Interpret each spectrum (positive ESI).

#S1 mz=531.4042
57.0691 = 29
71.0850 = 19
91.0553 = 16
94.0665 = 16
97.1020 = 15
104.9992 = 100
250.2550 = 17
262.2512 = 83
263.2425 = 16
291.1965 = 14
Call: Composition C30H59O5S+; not identified further. This scan alone may not settle the call. Much of the strong signal is not assigned to this ion. Elutes at 26.2 min.

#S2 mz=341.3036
57.0340 = 25 <C3H5O+>
57.0698 = 87 <C4H9+>
69.0687 = 6
71.0854 = 34 <C5H11+>
83.0850 = 16 <C6H11+>
85.1009 = 25 <C6H13+>
95.0849 = 16 <C7H11+>
111.1153 = 6
285.2788 = 11 <C18H37O2+ loss of C3H4O>
341.3050 = 100 <precursor>
Call: Probably MG 18:0, C21H42O4, as [M+H-H2O]+. (p = 0.77). Elutes at 26.3 min.

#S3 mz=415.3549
83.0850 = 9 <C6H11+>
109.1027 = 11
111.1191 = 14
121.0984 = 10
147.1141 = 9
151.0752 = 100 <C9H11O2+>
177.0900 = 16 <C11H13O2+>
191.1071 = 21 <C12H15O2+>
205.1225 = 12 <C13H17O2+>
415.3555 = 10 <precursor>
Call: Best ion formula, uncertain: C28H47O2+. Class: Prenol lipids. (p = 0.84). Elutes at 26.4 min.
Ranked candidates for C28H46O2 [M+H]+: CC(=CCC1=C(C)C(=O)C=C(C)C1=O)CCCC(C)CCCC(C)CCCC(C)C: 11%; CC(=CCCC1(C)CCc2cc(O)c(C)c(C)c2O1)CCCC(C)CCCC(C)C: 10%; dehydro-gamma-tocopherol, Cc1c(O)cc2c(c1C)OC(C)(CCCC(C)CCCC(C)CCCC(C)C)C=C2: 10%; CC(C)=CCCC(C)CCCC(C)CCCC1(C)CCc2cc(O)c(C)c(C)c2O1: 5%; CC(=CCCC1(C)CCc2c(C)c(O)cc(C)c2O1)CCCC(C)CCCC(C)C: 5%; other: 59%

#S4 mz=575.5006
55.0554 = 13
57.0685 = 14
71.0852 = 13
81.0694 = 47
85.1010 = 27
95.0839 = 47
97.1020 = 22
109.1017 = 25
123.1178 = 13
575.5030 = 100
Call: Composition C37H67O4+; not identified further. This scan alone may not settle the call. Elutes at 26.3 min.

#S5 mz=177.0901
55.0184 = 19 <C3H3O+ loss of C8H10O>
91.0541 = 28 <C7H7+ loss of C4H6O2>
105.0456 = 16
109.1002 = 17
115.0536 = 29 <C9H7+ loss of C2H6O2>
121.0648 = 33 <C8H9O+ loss of C3H4O>
147.0440 = 17 <C9H7O2+ loss of C2H6>
149.0951 = 67 <C10H13O+ loss of CO>
162.0659 = 35
177.0908 = 100 <precursor>
Call: Likely formula C11H12O2 ([M+H]+, ion C11H13O2+). (p = 0.72). Elutes at 25.7 min.
Ranked candidates for C11H12O2 [M+H]+: 3-(4-methoxyphenyl)-2-methylprop-2-enal, COc1ccc(C=C(C)C=O)cc1: 10%; C=C(C)CC1=C(C)C(=O)C=CC1=O: 4%; other: 86%

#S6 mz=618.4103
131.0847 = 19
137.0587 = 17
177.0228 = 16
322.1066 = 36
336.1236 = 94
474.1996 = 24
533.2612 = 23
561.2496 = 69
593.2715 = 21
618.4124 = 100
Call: Small ions: 131.0847 C10H11+. Elutes at 25.6 min.

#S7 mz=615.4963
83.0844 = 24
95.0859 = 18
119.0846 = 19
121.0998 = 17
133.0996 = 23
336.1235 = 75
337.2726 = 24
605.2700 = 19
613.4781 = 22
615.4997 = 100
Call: Best ion formula, uncertain: C39H67O5+. Elutes at 26.5 min.

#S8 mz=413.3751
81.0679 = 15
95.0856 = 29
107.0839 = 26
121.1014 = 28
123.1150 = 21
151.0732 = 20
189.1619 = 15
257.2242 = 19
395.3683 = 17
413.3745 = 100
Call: Best ion formula, uncertain: C29H49O+. Elutes at 26.2 min.

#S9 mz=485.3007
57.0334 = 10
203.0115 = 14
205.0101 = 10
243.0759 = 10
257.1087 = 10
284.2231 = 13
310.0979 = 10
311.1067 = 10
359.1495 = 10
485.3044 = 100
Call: Best ion formula, uncertain: C28H46KO4+. This ion alone may not settle the call. Elutes at 25.5 min.

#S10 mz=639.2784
165.0541 = 13 <C9H9O3+>
465.2304 = 74 <C34H29N2+ loss of C2H10N2O7>
466.2223 = 20 <C27H32NO6+ loss of C9H7N3O>
480.2452 = 24
503.2458 = 17 <C34H33NO3+•>
537.2652 = 20
565.2457 = 100 <C33H33N4O5+ loss of C3H6O2>
566.2475 = 42
637.2770 = 15
639.2826 = 90 <precursor>
Call: Best ion formula, uncertain: C36H39N4O7+. (p = 0.58). Elutes at 25.7 min.

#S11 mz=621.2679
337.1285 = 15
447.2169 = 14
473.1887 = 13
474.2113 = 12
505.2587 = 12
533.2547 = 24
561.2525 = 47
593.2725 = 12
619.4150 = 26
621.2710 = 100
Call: Precursor loses CO to 593.2725. Elutes at 25.6 min.

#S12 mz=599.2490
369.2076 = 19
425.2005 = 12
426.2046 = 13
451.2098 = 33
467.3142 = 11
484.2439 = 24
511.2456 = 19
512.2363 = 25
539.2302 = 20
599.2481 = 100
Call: Precursor loses C2H4O2 to 539.2302. Elutes at 26.1 min.

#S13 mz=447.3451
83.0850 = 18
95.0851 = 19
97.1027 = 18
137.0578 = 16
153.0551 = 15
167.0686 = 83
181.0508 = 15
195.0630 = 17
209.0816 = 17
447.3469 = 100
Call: Best ion formula, uncertain: C28H47O4+. Elutes at 26.4 min.

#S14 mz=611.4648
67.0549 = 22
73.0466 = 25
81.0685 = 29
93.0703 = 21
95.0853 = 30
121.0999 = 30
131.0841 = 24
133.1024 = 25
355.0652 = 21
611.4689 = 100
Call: Best ion formula, uncertain: C39H63O5+. Elutes at 26.1 min.

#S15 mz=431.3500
55.0553 = 33
57.0703 = 20 <C4H9+>
151.0741 = 65 <C9H11O2+>
163.1145 = 14
167.0695 = 100 <C9H11O3+>
177.0891 = 14
181.0858 = 17 <C10H13O3+>
191.1067 = 16 <C12H15O2+>
429.3363 = 15
431.3510 = 28 <precursor>
Call: Best ion formula, uncertain: C28H47O3+. (p = 0.89). Elutes at 25.5 min.

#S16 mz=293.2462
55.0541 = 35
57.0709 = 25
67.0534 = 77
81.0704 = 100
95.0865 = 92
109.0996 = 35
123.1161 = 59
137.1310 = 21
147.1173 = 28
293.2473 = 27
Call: Composition C19H33O2+; not identified further. Elutes at 26.0 min.

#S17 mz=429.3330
47.9033 = 16
71.0861 = 17 <C5H11+>
81.0705 = 26 <C6H9+>
107.0859 = 27 <C8H11+>
109.0991 = 27
151.0738 = 24
167.0703 = 100 <C9H11O3+>
168.0743 = 16
179.0709 = 17
255.2089 = 18 <C19H27+ loss of C9H18O3>
Call: Best ion formula, uncertain: C28H45O3+. This ion alone may not settle the call. (p = 0.52). Elutes at 26.0 min.

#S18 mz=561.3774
79.0532 = 4
99.0459 = 3
113.1070 = 44
114.1090 = 10
145.0277 = 20 <C9H5O2+>
146.0296 = 6
149.0591 = 3
177.0539 = 100 <C10H9O3+ feruloyl acylium>
178.0568 = 7
561.3771 = 18 <precursor>
Call: Likely COc1cc(C=CC(=O)OCC2COC(=O)CCCCCCCCCCCCCCCCCCCO2)ccc1O (C33H52O7, [M+H]+). (p = 0.71). Elutes at 25.7 min.
Ranked candidates for C33H52O7 [M+H]+: COc1cc(C=CC(=O)OCC2COC(=O)CCCCCCCCCCCCCCCCCCCO2)ccc1O: 71%; other: 29%

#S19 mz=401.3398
111.1158 = 14 <C8H15+>
121.0605 = 16
135.0798 = 24 <C9H11O+>
137.0604 = 100 <C8H9O2+>
161.0581 = 18
163.0748 = 94 <C10H11O2+>
163.1131 = 22
177.0906 = 60 <C11H13O2+>
191.1068 = 81 <C12H15O2+>
192.1080 = 18
Call: Best ion formula, uncertain: C27H45O2+. This scan alone may not settle the call. (p = 0.84). Elutes at 25.7 min.
Ranked candidates for C27H44O2 [M+H]+: CC(C)=CCCC(C)CCCC(C)CCCC1(C)CCc2cc(O)cc(C)c2O1: 6%; CC(=CCCC(C)CCCC1(C)CCc2cc(O)cc(C)c2O1)CCCC(C)C: 5%; other: 89%

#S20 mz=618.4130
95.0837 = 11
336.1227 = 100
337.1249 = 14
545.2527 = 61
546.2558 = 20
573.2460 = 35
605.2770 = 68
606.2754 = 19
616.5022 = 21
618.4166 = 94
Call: Unassigned. Elutes at 26.5 min.

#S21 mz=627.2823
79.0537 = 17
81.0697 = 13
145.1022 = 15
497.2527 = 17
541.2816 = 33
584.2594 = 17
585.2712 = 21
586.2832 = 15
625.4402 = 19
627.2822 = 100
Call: Precursor loses C2H2O to 585.2712, C3H2O3 to 541.2816. Small ions: 81.0697 C6H9+, 79.0537 C6H7+. Elutes at 25.5 min.

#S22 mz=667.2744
479.2054 = 28
494.2298 = 14
517.2227 = 36
518.2219 = 13 <C36H28N3O+ loss of CH11NO7>
549.2495 = 47
593.2394 = 52 <C34H33N4O6+ loss of C3H6O2>
594.2421 = 17
607.2584 = 24
608.2599 = 21
667.2770 = 100 <precursor>
Call: Best ion formula, uncertain: C37H39N4O8+. The call may need more than this one scan. (p = 0.59). Elutes at 26.0 min.

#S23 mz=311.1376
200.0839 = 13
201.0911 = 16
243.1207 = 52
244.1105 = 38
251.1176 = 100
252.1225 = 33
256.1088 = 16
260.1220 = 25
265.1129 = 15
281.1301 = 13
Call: [M+H]+ of C18H18N2O3; a weak lead is Orantinib, Cc1[nH]c(C=C2C(O)=Nc3ccccc32)c(C)c1CCC(=O)O or something close to it. Elutes at 26.2 min.

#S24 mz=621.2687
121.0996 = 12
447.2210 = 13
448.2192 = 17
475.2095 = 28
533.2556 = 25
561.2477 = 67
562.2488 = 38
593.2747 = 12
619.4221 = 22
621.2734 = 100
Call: Precursor loses CO to 593.2747, C2H4O2 to 561.2477. Elutes at 25.3 min.

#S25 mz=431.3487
81.0688 = 10 <C6H9+>
83.0854 = 13 <C6H11+>
107.0842 = 8
123.0799 = 15 <C8H11O+>
145.1003 = 11 <C11H13+>
151.0752 = 100 <C9H11O2+>
167.0675 = 19
177.0913 = 9 <C11H13O2+>
191.1082 = 9
205.1221 = 16 <C13H17O2+>
Call: Best ion formula, uncertain: C28H47O3+. This scan alone may not settle the call. (p = 0.81). Elutes at 26.4 min.

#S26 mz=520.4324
74.0960 = 100 <C4H12N+>
81.0703 = 11 <C6H9+>
83.0873 = 11
97.1008 = 9 <C7H13+>
113.1068 = 10
167.0698 = 15 <C9H11O3+>
217.1533 = 9
273.0454 = 10
447.3443 = 20 <C28H47O4+ loss of C4H11N>
448.3592 = 13
Call: Best ion formula, uncertain: C32H58NO4+. This scan alone may not settle the call. (p = 0.68). Elutes at 25.5 min.

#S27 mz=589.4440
81.0717 = 18
107.0838 = 25
111.0434 = 25 <C6H7O2+>
135.1175 = 27
137.0592 = 100 <C8H9O2+>
277.1796 = 50 <C17H25O3+>
313.2723 = 21 <C19H37O3+>
335.2553 = 31
533.2576 = 29
589.4468 = 76 <precursor>
Call: Best ion formula, uncertain: C36H61O6+. (p = 0.84). Elutes at 25.7 min.

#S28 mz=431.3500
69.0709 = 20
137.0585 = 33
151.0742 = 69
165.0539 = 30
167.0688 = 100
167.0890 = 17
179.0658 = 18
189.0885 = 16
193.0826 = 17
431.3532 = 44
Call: Best ion formula, uncertain: C28H47O3+. Elutes at 25.9 min.

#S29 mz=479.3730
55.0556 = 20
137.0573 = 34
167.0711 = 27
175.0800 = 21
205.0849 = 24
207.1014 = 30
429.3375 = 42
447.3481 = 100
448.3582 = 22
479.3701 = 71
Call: Precursor loses CH4O to 447.3481. Elutes at 25.8 min.

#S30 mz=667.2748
493.2255 = 27 <C35H29N2O+ loss of C2H10N2O7>
494.2296 = 12
521.2550 = 10
565.2441 = 18 <C33H33N4O5+ loss of C4H6O3>
575.2289 = 13 <C34H31N4O5+ loss of C3H8O3>
579.2607 = 16 <C34H35N4O5+ loss of C3H4O3>
580.2669 = 58
581.2731 = 24
607.2585 = 21
667.2763 = 100 <precursor>
Call: Best ion formula, uncertain: C37H39N4O8+. The call may need more than this one scan. (p = 0.54). Elutes at 25.4 min.

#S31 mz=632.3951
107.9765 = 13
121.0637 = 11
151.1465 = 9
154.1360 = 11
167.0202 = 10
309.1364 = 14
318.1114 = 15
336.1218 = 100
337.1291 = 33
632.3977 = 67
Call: Unassigned. Elutes at 26.0 min.

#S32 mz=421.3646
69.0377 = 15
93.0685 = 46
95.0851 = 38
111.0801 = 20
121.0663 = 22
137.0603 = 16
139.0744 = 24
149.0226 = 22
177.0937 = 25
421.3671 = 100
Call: Best ion formula, uncertain: C27H49O3+. Elutes at 25.6 min.

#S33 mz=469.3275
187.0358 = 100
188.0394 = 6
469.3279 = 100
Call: Best ion formula, uncertain: C30H45O4+. This scan alone may not settle the call. Elutes at 25.5 min.

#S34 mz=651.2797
517.2280 = 15
531.2416 = 12 <C35H33NO4+•>
549.2465 = 16 <C33H33N4O4+ loss of C4H6O3>
559.2346 = 72 <C34H31N4O4+ loss of C3H8O3>
560.2330 = 27
587.2279 = 31 <C35H31N4O5+ loss of C2H8O2>
593.2670 = 17
619.2529 = 29 <C36H35N4O6+ loss of CH4O>
620.2573 = 23
651.2808 = 100 <precursor>
Call: Best ion formula, uncertain: C37H39N4O7+. This scan alone may not settle the call. (p = 0.82). Elutes at 25.5 min.

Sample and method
Organism or sample type: Nepenthes x ventrata
Instrument: Bruker Daltonics maXis series
Sample: material: leaf blade; treatment: untreated (no prey); extract: polar (methanol buffer); method: concentrated injection, positive mode; time: 72 h
Dataset: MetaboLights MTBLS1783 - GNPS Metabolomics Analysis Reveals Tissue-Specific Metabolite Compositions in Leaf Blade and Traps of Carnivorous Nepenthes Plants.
Tags: GNPS Metabolomics MetaboLights
